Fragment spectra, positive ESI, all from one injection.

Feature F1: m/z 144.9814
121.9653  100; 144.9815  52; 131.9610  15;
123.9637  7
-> Likely inorganic or metal-containing ion. (p = 0.80). RT 12.7 min.

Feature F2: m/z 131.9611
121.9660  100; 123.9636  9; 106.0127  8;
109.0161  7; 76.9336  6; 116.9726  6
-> Likely inorganic or metal-containing ion. This scan alone may not settle the call. (p = 0.77). RT 12.7 min.

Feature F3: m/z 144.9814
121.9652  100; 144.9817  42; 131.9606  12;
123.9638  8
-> Likely inorganic or metal-containing ion. (p = 0.80). RT 12.7 min.

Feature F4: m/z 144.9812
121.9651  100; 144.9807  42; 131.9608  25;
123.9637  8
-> Likely inorganic or metal-containing ion. (p = 0.80). RT 12.7 min.

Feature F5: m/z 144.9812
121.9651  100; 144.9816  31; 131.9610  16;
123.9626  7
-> Likely inorganic or metal-containing ion. (p = 0.80). RT 12.8 min.

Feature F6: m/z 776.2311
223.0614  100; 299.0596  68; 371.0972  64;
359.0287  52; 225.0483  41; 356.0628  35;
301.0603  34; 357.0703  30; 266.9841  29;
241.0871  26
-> Likely siloxane background ion. This scan alone may not settle the call. (p = 0.93). RT 12.8 min.

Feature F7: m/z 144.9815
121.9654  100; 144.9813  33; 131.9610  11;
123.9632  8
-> Likely inorganic or metal-containing ion. (p = 0.80). RT 12.8 min.

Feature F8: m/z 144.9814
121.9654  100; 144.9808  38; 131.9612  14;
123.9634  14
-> Likely inorganic or metal-containing ion. (p = 0.80). RT 12.8 min.

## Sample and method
Source: Citrus medica
Mass spectrometer: maXis 4G
Run details: strain: Citron; extract: ethanol; material: leaf
Data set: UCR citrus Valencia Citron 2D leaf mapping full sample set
